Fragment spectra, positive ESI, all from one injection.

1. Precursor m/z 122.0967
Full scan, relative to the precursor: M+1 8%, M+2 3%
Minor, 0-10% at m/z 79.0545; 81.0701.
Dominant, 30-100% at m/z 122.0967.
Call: The ion is C8H12N+. A better scan would help confirm this. (p = 0.98). Eluted at 288 s. Energy setting: 30.
Peaks: 122.0967 C8H12N+ precursor | 81.0701 C6H9+ | 79.0545 C6H7+

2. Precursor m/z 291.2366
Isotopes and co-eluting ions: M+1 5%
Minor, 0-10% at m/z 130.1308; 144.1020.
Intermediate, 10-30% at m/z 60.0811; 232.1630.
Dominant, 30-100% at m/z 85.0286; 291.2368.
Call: Mass differences fit C3H9N to 232.1630. Low-mass fragments fit 85.0286 C4H5O2+, 60.0811 C3H10N+. Eluted at 289 s. Energy setting: 30.

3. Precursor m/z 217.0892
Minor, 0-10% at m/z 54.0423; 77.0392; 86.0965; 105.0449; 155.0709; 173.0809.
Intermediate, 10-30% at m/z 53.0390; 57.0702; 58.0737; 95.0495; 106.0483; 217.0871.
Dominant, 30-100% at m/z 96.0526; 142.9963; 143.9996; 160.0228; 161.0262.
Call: Likely magnesium adduct ion: MgC4H16N3O4Na+. (p = 0.55). Eluted at 290 s. Energy setting: 30.

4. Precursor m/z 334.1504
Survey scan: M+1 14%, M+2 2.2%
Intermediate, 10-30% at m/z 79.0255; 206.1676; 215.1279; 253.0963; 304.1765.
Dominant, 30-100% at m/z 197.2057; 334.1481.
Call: Tentative composition C14H24NO8+. A better scan would help confirm this. Much of the strong signal is not assigned to this ion. Eluted at 291 s. Energy setting: 30.

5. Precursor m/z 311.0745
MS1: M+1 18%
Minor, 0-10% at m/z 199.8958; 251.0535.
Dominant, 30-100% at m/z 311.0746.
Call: Tentative composition C12H16NaO8+. A better scan would help confirm this. (p = 0.81). Eluted at 291 s. Energy setting: 30.
Peaks: 311.0746 C12H16NaO8+ precursor | 251.0535 C10H12NaO6+

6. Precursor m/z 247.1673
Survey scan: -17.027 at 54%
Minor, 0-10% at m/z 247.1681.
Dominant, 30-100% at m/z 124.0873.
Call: Tentative composition C12H19N6+. (p = 0.77). Eluted at 291 s. Energy setting: 30.
Peaks: 247.1681 C12H19N6+ precursor | 124.0873 C6H10N3+

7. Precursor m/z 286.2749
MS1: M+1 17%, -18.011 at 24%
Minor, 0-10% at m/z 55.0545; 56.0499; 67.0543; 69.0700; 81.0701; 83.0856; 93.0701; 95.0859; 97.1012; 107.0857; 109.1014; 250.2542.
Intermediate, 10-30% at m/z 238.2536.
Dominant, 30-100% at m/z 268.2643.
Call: C17H36NO2+; most likely C17H35NO2 as [M+H]+. No structure assigned. Likely class: Organooxygen compounds. (p = 0.99). Eluted at 291 s. Energy setting: 30.
Peaks: 268.2643 C17H34NO+ | 250.2542 C17H32N+ | 238.2536 C16H32N+ | 95.0859 C7H11+ | 69.0700 C5H9+ | 56.0499 C3H6N+

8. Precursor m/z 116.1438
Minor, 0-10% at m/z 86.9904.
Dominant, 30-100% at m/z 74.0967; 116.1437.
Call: C7H18N+; most likely C7H17N as [M+H]+. No structure assigned. Likely class: Organonitrogen compounds. A better scan would help confirm this. (p = 0.90). Eluted at 292 s. Energy setting: 30.
Peaks: 116.1437 C7H18N+ precursor | 74.0967 C4H12N+
Chance of each structure for C7H17N [M+H]+: Tuaminoheptane, CCCCCC(C)N 0.29 | CCCN(CC)CC 0.19 | N-methyl-N-propan-2-ylpropan-1-amine, CCCN(C)C(C)C 0.04 | something else 0.48

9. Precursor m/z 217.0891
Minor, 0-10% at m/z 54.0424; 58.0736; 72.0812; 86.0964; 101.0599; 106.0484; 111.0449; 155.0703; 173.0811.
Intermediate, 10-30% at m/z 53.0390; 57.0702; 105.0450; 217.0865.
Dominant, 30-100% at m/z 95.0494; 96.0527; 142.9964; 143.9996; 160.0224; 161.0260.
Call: Likely magnesium adduct ion: MgC4H16N3O4Na+. (p = 0.55). Eluted at 294 s. Energy setting: 30.

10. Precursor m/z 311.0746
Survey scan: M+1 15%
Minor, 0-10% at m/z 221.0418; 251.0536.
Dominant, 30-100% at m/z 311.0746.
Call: Tentative composition C12H16NaO8+. (p = 0.82). Eluted at 295 s. Energy setting: 30.
Peaks: 311.0746 C12H16NaO8+ precursor | 251.0536 C10H12NaO6+ | 221.0418 C9H10NaO5+

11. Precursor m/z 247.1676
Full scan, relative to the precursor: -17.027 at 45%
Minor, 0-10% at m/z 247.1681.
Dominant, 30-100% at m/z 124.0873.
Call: The ion is C12H19N6+. A better scan would help confirm this. (p = 0.98). Eluted at 295 s. Energy setting: 30.
Peaks: 247.1681 C12H19N6+ precursor | 124.0873 C6H10N3+

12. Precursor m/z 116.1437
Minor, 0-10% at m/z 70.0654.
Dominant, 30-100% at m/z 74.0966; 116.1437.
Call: C7H18N+; most likely C7H17N as [M+H]+. No structure assigned. Likely class: Organonitrogen compounds. A better scan would help confirm this. (p = 0.87). Eluted at 296 s. Energy setting: 30.
Peaks: 116.1437 C7H18N+ precursor | 74.0966 C4H12N+

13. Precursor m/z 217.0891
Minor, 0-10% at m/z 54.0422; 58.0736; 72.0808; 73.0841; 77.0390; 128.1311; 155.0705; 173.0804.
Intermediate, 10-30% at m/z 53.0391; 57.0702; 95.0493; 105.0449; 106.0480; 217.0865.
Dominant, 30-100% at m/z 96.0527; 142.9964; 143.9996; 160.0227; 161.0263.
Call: Likely magnesium adduct ion: MgC4H16N3O4Na+. (p = 0.55). Eluted at 297 s. Energy setting: 30.

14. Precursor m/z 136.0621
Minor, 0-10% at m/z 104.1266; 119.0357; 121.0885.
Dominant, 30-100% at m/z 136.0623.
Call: The ion is C5H6N5+. Eluted at 297 s. Energy setting: 30.

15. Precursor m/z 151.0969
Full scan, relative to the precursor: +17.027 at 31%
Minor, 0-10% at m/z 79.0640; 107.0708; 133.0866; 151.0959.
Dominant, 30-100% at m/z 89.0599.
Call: Likely Triethylene glycol, OCCOCCOCCO (C6H14O4, [M+H]+). Likely class: Organooxygen compounds. (p = 0.81). Eluted at 297 s. Energy setting: 30.
Peaks: 151.0959 C6H15O4+ precursor | 89.0599 C4H9O2+ from *CCOCCO
Chance of each structure for C6H14O4 [M+H]+: Triethylene glycol, OCCOCCOCCO 0.81 | something else 0.19

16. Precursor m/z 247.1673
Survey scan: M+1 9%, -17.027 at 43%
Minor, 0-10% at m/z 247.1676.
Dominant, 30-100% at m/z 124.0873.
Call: Tentative composition C12H19N6+. (p = 0.74). Eluted at 299 s. Energy setting: 30.
Peaks: 247.1676 C12H19N6+ precursor | 124.0873 C6H10N3+

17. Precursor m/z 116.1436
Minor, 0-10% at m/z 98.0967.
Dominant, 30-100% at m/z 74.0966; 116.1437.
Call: C7H18N+; most likely C7H17N as [M+H]+. No structure assigned. Likely class: Organonitrogen compounds. A better scan would help confirm this. (p = 0.84). Eluted at 299 s. Energy setting: 30.
Peaks: 116.1437 C7H18N+ precursor | 74.0966 C4H12N+
Chance of each structure for C7H17N [M+H]+: CCCN(CC)CC 0.34 | N-methyl-N-propylpropan-1-amine, CCCN(C)CCC 0.14 | N-methyl-N-propan-2-ylpropan-1-amine, CCCN(C)C(C)C 0.05 | something else 0.47

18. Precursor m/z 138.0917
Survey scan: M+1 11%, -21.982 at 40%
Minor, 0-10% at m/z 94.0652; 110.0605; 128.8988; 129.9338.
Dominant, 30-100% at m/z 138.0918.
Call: C8H12NO+; most likely C8H11NO as [M+H]+. No structure assigned. (p = 0.78). Eluted at 300 s. Energy setting: 30.
Peaks: 138.0918 C8H12NO+ precursor | 110.0605 C6H8NO+ | 94.0652 C6H8N+
Chance of each structure for C8H11NO [M+H]+: o-phenetidine, CCOc1ccccc1N 0.30 | 3-ethoxyaniline, CCOc1cccc(N)c1 0.05 | 3,4,5,8-tetrahydro-2H-1,4-benzoxazine, C1=CCC2=C(C1)NCCO2 0.04 | p-phenetidine, CCOc1ccc(N)cc1 0.04 | something else 0.57

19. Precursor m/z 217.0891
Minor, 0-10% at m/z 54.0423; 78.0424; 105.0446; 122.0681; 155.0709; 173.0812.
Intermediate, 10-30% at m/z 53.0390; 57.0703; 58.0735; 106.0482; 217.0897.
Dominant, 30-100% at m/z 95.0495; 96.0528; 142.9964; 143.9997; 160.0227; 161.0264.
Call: Likely magnesium adduct ion: MgC4H16N3O4Na+. (p = 0.55). Eluted at 300 s. Energy setting: 30.

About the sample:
Organism or sample type: Homo sapiens
Acquired on: Thermo Q Exactive Plus Orbitrap
Study design: Jejunal lumen fluid was sampled from one human subject at about 30 minute intervals over 8 hours. Metabolite profiles across time give insight into gastrointestinal function, with diet and acetaminophen intake recorded.
Material: jejunum lumen supernatant
Method: HILIC, positive mode
Time: time point 1
Sample: factor: Time point 1
Study: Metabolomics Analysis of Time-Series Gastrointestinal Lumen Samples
